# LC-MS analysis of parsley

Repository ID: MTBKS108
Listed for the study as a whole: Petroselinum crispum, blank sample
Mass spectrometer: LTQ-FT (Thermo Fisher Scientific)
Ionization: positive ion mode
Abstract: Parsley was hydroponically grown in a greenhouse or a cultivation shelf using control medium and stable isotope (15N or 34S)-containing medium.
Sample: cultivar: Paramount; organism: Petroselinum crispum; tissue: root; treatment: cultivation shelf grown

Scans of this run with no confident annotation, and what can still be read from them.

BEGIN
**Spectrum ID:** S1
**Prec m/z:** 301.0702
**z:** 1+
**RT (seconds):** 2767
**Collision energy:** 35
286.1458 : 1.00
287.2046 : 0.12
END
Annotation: Ion formula C16H13O6+; adduct and structure open. A better scan would help confirm this. Much of the strong signal is not assigned to this ion.

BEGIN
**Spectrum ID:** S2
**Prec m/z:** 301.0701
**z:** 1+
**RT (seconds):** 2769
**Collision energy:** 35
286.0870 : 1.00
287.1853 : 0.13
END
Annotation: Ion formula C16H13O6+; adduct and structure open. A better scan would help confirm this. Much of the strong signal is not assigned to this ion.

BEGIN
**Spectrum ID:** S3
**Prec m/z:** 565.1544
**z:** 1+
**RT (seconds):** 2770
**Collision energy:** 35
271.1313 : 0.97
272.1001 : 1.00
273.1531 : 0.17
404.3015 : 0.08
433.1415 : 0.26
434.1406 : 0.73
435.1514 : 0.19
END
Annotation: Ion formula C26H29O14+; adduct and structure open. A better scan would help confirm this.

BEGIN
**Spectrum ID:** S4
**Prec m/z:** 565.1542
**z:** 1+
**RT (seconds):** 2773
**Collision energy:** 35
271.0963 : 1.00 <C16H15O4+>
433.1144 : 0.45 <C21H21O10+>
END
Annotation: Best ion formula, uncertain: C26H29O14+. A better scan would help confirm this. Estimated probability 0.78.
Ranked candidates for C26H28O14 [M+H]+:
CC(=O)OCC1OC(OC2=CC(=O)c3c(O)c(C)c(C)c(O)c3C2=O)C(OC(C)=O)C(OC(C)=O)C1OC(C)=O: 6%
Schaftoside, O=c1cc(-c2ccc(O)cc2)oc2c(C3OCC(O)C(O)C3O)c(O)c(C3OC(CO)C(O)C(O)C3O)c(O)c12: 5%
something else: 89%

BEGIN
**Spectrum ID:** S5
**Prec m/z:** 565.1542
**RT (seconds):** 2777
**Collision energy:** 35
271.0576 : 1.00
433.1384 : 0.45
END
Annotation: Best ion formula, uncertain: C26H29O14+. A better scan would help confirm this.

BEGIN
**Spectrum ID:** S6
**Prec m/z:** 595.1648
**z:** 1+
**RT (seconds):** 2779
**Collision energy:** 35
301.1293 : 1.00 <C14H21O7+>
463.0974 : 0.34
END
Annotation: Ion formula C27H31O15+; adduct and structure open. A better scan would help confirm this. Estimated probability 0.92.

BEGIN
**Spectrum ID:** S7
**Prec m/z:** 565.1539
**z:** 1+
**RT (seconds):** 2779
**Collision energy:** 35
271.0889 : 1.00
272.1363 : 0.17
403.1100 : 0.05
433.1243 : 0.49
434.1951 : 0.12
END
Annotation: Best ion formula, uncertain: C26H29O14+. A better scan would help confirm this. Much of the strong signal is not assigned to this ion.

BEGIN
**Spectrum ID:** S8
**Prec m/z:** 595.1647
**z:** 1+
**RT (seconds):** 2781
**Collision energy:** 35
301.1070 : 1.00 <C17H17O5+>
463.1024 : 0.34 <C25H19O9+>
END
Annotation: Best ion formula, uncertain: C27H31O15+. A better scan would help confirm this. Estimated probability 0.90.
